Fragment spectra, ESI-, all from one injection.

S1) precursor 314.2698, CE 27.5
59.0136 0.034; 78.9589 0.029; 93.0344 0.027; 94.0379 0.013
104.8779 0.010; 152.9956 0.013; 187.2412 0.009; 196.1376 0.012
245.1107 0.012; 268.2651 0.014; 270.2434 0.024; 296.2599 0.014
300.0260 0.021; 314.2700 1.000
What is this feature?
Ion formula C18H36NO3-; adduct and structure open.

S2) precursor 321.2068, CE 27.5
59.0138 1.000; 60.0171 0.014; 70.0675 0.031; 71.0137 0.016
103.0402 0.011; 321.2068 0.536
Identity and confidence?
Ion C19H29O4-, likely [M-H]- of C19H30O4; structure open.
Peak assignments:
- 59.0138 C2H3O2-
- 321.2068 C19H29O4- (precursor)

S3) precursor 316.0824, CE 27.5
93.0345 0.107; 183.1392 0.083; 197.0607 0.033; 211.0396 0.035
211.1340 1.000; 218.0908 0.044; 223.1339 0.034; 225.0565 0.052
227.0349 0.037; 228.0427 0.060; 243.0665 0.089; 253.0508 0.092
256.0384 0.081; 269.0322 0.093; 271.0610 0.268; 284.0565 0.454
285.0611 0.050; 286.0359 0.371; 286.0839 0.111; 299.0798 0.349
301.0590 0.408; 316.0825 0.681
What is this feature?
Tentative composition C16H14NO6-.

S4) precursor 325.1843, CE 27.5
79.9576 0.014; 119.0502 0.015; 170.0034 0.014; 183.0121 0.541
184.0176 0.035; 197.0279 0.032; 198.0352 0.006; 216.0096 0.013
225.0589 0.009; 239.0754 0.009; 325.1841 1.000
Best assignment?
Tentatively 4-dodecan-6-ylbenzenesulfonic acid, CCCCCCC(CCCCC)c1ccc(S(=O)(=O)O)cc1 or a related isomer (C18H30O3S, [M-H]-). Class: Benzene and substituted derivatives.
Ranked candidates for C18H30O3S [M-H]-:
- 4-dodecan-3-ylbenzenesulfonic acid, CCCCCCCCCC(CC)c1ccc(S(=O)(=O)O)cc1 30%
- 4-dodecan-2-ylbenzenesulfonic acid, CCCCCCCCCCC(C)c1ccc(S(=O)(=O)O)cc1 9%
- 4-dodecan-6-ylbenzenesulfonic acid, CCCCCCC(CCCCC)c1ccc(S(=O)(=O)O)cc1 3%
- 4-(4,6,8-trimethylnonan-3-yl)benzenesulfonic acid, CCC(c1ccc(S(=O)(=O)O)cc1)C(C)CC(C)CC(C)C 3%
- not listed 55%
Peak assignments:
- 183.0121 C8H7O3S-
- 197.0279 C9H9O3S-
- 325.1841 C18H29O3S- (precursor)

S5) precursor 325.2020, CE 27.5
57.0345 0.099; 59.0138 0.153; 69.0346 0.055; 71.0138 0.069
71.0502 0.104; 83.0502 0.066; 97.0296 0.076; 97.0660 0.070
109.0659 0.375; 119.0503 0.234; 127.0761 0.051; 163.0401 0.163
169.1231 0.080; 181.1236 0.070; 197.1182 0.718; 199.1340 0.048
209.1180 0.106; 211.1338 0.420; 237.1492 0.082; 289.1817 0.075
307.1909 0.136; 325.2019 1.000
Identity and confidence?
A weak lead: FA 18:3;O3, C18H30O5, [M-H]-.
Peak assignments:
- 57.0345 C3H5O-
- 59.0138 C2H3O2-
- 69.0346 C4H5O-
- 71.0138 C3H3O2-
- 71.0502 C4H7O-
- 83.0502 C5H7O-
- 97.0296 C5H5O2-
- 97.0660 C6H9O-
- 109.0659 C7H9O-
- 119.0503 C8H7O-
- 127.0761 C7H11O2-
- 163.0401 C9H7O3-
- 169.1231 C10H17O2-
- 181.1236 C11H17O2-
- 197.1182 C11H17O3-
- 199.1340 C11H19O3-
- 211.1338 C12H19O3-
- 289.1817 C18H25O3- loss of 2 H2O
- 325.2019 C18H29O5- (precursor)

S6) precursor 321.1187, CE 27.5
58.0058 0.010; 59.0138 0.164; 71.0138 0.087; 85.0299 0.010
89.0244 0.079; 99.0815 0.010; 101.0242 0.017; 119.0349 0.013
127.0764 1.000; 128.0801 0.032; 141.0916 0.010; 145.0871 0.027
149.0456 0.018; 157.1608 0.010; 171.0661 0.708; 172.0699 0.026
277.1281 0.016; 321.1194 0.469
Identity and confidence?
Tentative composition C13H21O9-.
Peak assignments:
- 59.0138 C2H3O2-
- 71.0138 C3H3O2-
- 89.0244 C3H5O3-
- 127.0764 C7H11O2-
- 171.0661 C8H11O4-
- 321.1194 C13H21O9- (precursor)

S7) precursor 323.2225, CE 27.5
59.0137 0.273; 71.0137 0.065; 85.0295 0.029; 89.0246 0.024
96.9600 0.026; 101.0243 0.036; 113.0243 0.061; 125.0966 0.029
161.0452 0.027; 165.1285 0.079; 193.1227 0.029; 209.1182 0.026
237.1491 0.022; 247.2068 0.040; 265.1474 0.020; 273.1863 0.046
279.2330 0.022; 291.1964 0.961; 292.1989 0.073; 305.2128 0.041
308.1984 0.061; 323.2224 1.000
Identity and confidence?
Ion C19H31O4-, likely [M-H]- of C19H32O4; structure open.

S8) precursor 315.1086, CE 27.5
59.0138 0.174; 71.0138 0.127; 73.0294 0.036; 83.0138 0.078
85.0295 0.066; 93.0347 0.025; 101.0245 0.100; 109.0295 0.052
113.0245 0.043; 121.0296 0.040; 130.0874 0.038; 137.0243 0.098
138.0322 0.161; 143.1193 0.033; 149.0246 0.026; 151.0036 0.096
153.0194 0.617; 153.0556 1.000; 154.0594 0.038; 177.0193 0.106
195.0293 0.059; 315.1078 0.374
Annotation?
Neutral losses: C6H10O5 to 153.0556. Small ions: 109.0295 C6H5O2-, 101.0245 C4H5O3-, 85.0295 C4H5O2-, 83.0138 C4H3O2-, 71.0138 C3H3O2-, 59.0138 C2H3O2-. No confident formula. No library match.

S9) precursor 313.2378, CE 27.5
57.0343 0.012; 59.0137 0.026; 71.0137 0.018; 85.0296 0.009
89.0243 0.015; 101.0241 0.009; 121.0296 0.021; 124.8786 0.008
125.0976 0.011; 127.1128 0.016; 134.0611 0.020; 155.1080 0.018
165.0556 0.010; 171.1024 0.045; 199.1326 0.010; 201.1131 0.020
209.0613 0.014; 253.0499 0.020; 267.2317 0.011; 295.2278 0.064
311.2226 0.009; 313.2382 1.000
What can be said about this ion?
Tentative composition C18H33O4-.
Peak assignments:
- 57.0343 C3H5O-
- 59.0137 C2H3O2-
- 71.0137 C3H3O2-
- 85.0296 C4H5O2-
- 89.0243 C3H5O3-
- 101.0241 C4H5O3-
- 121.0296 C7H5O2-
- 125.0976 C8H13O-
- 127.1128 C8H15O-
- 155.1080 C9H15O2-
- 171.1024 C9H15O3-
- 201.1131 C10H17O4-
- 313.2382 C18H33O4- (precursor)

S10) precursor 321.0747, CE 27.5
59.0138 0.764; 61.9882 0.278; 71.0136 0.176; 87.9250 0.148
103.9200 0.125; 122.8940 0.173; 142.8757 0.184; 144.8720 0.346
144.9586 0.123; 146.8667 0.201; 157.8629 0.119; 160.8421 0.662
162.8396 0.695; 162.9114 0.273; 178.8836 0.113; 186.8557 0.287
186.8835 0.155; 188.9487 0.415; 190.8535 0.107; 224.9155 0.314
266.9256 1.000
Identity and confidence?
Small ions: 71.0136 C3H3O2-, 59.0138 C2H3O2-. No confident formula. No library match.

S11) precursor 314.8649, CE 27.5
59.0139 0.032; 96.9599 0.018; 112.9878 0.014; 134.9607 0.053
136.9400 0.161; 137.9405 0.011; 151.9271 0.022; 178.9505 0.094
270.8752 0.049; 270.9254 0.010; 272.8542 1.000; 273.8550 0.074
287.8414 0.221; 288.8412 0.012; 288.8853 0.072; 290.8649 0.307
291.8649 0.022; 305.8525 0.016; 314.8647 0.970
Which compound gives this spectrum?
Reads as inorganic or metal-containing ion.

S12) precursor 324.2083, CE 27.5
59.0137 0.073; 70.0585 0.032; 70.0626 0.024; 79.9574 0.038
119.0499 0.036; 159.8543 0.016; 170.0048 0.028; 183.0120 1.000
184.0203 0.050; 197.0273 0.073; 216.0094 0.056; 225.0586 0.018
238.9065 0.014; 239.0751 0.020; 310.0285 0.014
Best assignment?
Probably not a sample metabolite as such: copper adduct ion, CuC16H37O2-.

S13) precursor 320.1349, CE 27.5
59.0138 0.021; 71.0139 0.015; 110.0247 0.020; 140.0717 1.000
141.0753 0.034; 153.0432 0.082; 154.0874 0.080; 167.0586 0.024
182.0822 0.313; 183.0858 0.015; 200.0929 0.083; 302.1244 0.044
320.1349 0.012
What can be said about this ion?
Tentative composition C13H22NO8-.
Peak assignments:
- 140.0717 C7H10NO2-
- 154.0874 C8H12NO2-
- 182.0822 C9H12NO3-
- 200.0929 C9H14NO4-
- 320.1349 C13H22NO8- (precursor)

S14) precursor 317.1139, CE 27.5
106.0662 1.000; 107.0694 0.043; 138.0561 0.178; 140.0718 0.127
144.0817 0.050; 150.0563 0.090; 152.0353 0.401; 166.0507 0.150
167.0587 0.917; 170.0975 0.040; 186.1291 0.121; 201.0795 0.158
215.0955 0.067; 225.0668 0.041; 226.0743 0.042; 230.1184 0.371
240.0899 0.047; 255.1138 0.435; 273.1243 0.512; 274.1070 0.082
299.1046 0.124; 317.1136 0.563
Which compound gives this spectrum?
Ion C16H17N2O5-, likely [M-H]- of C16H18N2O5; structure open.
Peak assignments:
- 106.0662 C7H8N-
- 138.0561 C7H8NO2-
- 140.0718 C7H10NO2-
- 144.0817 C10H10N-
- 150.0563 C8H8NO2-
- 152.0353 C7H6NO3-
- 166.0507 C8H8NO3-
- 167.0587 C8H9NO3-•
- 170.0975 C12H12N-
- 186.1291 C13H16N-
- 201.0795 C12H11NO2-•
- 225.0668 C13H9N2O2- loss of C3H8O3
- 255.1138 C15H15N2O2- loss of CH2O3
- 299.1046 C16H15N2O4- loss of H2O
- 317.1136 C16H17N2O5- (precursor)

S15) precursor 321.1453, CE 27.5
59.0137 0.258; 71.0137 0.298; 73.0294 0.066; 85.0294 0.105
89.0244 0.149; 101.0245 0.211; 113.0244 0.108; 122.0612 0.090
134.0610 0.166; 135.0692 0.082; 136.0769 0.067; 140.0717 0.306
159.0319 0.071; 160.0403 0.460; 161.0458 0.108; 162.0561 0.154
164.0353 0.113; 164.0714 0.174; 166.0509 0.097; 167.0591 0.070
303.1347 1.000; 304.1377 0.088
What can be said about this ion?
Tentative composition C16H21N2O5-.
Peak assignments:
- 59.0137 C2H3O2-
- 71.0137 C3H3O2-
- 73.0294 C3H5O2-
- 85.0294 C4H5O2-
- 89.0244 C3H5O3-
- 101.0245 C4H5O3-
- 113.0244 C5H5O3-
- 122.0612 C7H8NO-
- 134.0610 C8H8NO-
- 136.0769 C8H10NO-
- 140.0717 C7H10NO2-
- 160.0403 C9H6NO2-
- 162.0561 C9H8NO2-
- 164.0353 C8H6NO3-
- 164.0714 C9H10NO2-
- 166.0509 C8H8NO3-

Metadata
Organism listed for the study: Bletilla striata
Instrument: Q Exactive
Title: Reference metabolome of Bletilla striata, several tissues, redundant spectra removed
